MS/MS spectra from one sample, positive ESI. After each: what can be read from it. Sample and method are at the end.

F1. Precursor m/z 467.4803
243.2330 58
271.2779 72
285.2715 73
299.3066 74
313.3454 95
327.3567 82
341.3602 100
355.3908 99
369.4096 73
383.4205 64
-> Tentative composition C31H63O2+. A better scan would help confirm this. Much of the strong signal is not assigned to this ion. Observed at 66.8 min.

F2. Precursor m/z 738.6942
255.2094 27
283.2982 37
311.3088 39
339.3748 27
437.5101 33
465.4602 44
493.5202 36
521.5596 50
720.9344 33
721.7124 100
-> Tentative composition C46H92NO5+. Much of the strong signal is not assigned to this ion. Observed at 66.9 min.

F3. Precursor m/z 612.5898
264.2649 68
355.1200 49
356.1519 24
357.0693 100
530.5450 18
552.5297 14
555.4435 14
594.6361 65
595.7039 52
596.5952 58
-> Tentative composition C38H78NO4+. Observed at 67.3 min.

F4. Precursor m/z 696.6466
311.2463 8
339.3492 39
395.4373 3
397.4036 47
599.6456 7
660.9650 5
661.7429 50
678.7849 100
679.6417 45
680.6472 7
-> Tentative composition C43H86NO5+. Observed at 66.9 min.

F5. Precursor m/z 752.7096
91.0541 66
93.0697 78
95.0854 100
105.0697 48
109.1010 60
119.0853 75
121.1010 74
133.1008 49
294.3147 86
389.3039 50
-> Tentative composition C47H94NO5+. A better scan would help confirm this. Observed at 67.4 min.
Assigned peaks: 91.0541 C7H7+ | 93.0697 C7H9+ | 95.0854 C7H11+ | 105.0697 C8H9+ | 109.1010 C8H13+ | 119.0853 C9H11+ | 121.1010 C9H13+ | 133.1008 C10H13+ | 294.3147 C20H40N+ | 389.3039 C25H41O3+

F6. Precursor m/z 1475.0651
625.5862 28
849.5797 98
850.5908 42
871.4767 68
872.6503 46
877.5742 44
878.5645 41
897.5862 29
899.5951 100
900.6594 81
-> Tentative composition C81H154NO17P2+. A better scan would help confirm this. Much of the strong signal is not assigned to this ion. Observed at 67.8 min.

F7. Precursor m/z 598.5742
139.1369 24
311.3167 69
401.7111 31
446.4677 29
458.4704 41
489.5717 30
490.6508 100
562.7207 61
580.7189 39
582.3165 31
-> Tentative composition C37H76NO4+. A better scan would help confirm this. Observed at 67.1 min.

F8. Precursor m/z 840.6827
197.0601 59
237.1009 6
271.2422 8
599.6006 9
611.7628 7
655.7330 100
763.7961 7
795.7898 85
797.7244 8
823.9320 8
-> Tentative composition C49H95NO7P+. A better scan would help confirm this. Observed at 67.7 min.

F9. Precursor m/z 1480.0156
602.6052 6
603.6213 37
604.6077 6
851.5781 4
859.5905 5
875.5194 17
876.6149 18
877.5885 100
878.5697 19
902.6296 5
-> Tentative composition C81H150NaO17P2+. A better scan would help confirm this. Much of the strong signal is not assigned to this ion. Observed at 67.3 min.

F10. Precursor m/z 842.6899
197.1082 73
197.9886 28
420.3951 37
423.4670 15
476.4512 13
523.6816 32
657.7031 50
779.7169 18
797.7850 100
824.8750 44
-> Tentative composition C49H95NO7P+. The selected precursor is its M+2 isotope peak. Observed at 67.6 min.

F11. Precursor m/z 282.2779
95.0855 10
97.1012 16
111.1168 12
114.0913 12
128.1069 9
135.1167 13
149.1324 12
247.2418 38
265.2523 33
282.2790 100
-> Tentatively the lipid FA 18:1 amide (C18H35NO, [M+H]+). Observed at 66.7 min.
Assigned peaks: 95.0855 C7H11+ | 97.1012 C7H13+ | 111.1168 C8H15+ | 114.0913 C6H12NO+ | 128.1069 C7H14NO+ | 135.1167 C10H15+ | 149.1324 C11H17+ | 247.2418 C18H31+ (loss of H2O + NH3) | 265.2523 C18H33O+ (loss of NH3) | 282.2790 C18H36NO+ precursor

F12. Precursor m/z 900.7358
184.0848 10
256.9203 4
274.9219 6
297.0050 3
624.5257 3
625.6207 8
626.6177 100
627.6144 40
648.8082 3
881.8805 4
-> Tentatively the lipid PC 44:1 (C52H102NO8P, [M+H]+). A better scan would help confirm this. Observed at 66.7 min.

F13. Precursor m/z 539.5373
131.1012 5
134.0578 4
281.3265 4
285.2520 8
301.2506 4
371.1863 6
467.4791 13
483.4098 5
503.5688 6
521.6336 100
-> Tentative composition C35H71O3+. Another ion of the same compound would help confirm this. Observed at 66.7 min.

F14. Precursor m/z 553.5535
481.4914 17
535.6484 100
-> Tentative composition C36H73O3+. A better scan would help confirm this. Observed at 67.5 min.

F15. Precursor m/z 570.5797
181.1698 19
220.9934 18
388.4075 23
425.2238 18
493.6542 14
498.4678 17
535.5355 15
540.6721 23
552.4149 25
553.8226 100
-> Tentative composition C36H76NO3+. A better scan would help confirm this. Observed at 67.5 min.

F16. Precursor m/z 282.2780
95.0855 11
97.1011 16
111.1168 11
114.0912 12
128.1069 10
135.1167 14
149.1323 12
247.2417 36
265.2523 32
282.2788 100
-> Tentatively the lipid FA 18:1 amide (C18H35NO, [M+H]+). Observed at 67.7 min.
Assigned peaks: 95.0855 C7H11+ | 97.1011 C7H13+ | 111.1168 C8H15+ | 114.0912 C6H12NO+ | 128.1069 C7H14NO+ | 135.1167 C10H15+ | 149.1323 C11H17+ | 247.2417 C18H31+ (loss of H2O + NH3) | 265.2523 C18H33O+ (loss of NH3) | 282.2788 C18H36NO+ precursor

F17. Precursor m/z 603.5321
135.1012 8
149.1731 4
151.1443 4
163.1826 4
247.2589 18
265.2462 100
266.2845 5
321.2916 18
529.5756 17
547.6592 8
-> The ion is C39H71O4+. A better scan would help confirm this. Observed at 66.7 min.

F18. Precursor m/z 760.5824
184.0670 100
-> Tentative composition C42H83NO8P+. A better scan would help confirm this. Much of the strong signal is not assigned to this ion. Observed at 67.6 min.

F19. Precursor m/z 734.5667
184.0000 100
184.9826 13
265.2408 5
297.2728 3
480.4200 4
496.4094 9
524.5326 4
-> Tentative composition C40H81NO8P+. Observed at 66.9 min.
Assigned peaks: 184.0000 C3H7NO6P+

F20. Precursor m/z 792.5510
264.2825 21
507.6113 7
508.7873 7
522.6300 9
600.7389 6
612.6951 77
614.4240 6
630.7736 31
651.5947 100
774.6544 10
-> Tentative composition C45H79NO8P+. Observed at 67.3 min.

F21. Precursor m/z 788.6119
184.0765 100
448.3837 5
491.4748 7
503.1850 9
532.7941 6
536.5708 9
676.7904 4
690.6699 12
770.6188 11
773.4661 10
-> The ion is C44H87NO8P+. Observed at 67.9 min.

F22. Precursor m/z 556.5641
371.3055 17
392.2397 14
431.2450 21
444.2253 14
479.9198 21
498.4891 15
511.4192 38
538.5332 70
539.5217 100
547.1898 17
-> Tentative composition C35H74NO3+. Observed at 66.8 min.

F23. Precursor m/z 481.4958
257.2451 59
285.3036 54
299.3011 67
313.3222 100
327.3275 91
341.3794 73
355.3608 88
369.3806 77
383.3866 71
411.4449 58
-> Tentative composition C32H65O2+. A better scan would help confirm this. Much of the strong signal is not assigned to this ion. Observed at 67.5 min.

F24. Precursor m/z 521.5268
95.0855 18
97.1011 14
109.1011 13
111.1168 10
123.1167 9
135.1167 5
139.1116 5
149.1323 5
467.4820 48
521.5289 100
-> Reads as inorganic or metal-containing ion. A better scan would help confirm this. Observed at 66.7 min.

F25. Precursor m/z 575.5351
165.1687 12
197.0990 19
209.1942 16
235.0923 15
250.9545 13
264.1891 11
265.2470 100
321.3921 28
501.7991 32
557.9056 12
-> Tentative composition C36H72NaO3+. Another ion of the same compound would help confirm this. Observed at 67.6 min.

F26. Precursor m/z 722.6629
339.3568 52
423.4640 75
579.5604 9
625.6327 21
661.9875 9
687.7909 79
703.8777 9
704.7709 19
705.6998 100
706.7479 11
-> The ion is C45H88NO5+. A better scan would help confirm this. Much of the strong signal is not assigned to this ion. Observed at 67.0 min.

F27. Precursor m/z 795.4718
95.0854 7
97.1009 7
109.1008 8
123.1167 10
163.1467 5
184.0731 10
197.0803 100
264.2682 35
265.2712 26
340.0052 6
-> Fragments with one fitting formula: 123.1167 C9H15+, 109.1008 C8H13+, 97.1009 C7H13+, 95.0854 C7H11+. Observed at 66.8 min.

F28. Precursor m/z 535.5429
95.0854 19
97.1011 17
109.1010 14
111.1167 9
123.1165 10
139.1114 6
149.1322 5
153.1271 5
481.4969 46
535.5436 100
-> Tentative composition C36H71O2+. Another ion of the same compound would help confirm this. Observed at 67.5 min.
Assigned peaks: 95.0854 C7H11+ | 97.1011 C7H13+ | 109.1010 C8H13+ | 111.1167 C8H15+ | 123.1165 C9H15+ | 139.1114 C9H15O+ | 149.1322 C11H17+ | 153.1271 C10H17O+ | 481.4969 C32H65O2+ (loss of C4H6) | 535.5436 C36H71O2+ precursor

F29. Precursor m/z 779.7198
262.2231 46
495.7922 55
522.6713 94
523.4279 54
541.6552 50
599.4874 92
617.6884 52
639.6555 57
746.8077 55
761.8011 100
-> Tentative composition C48H95N2O5+. Another ion of the same compound would help confirm this. Observed at 67.0 min.

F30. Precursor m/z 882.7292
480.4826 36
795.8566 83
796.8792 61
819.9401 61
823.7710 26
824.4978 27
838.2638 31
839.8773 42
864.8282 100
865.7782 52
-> The ion is C59H96NO4+. A better scan would help confirm this. Observed at 67.7 min.

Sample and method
Organism: Mus musculus
Instrument: LTQ Orbitrap Velos
This injection: treatment: mock (PBS); strain: C57BL/6J; time: 2 days; extract: MPLEx chloroform/methanol, lipid phase; material: brain cortex; method: LC-MS/MS lipidomics, positive mode, C18 150 mm
Title: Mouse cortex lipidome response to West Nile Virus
Tags: omics, lipidomics, WNV
MassIVE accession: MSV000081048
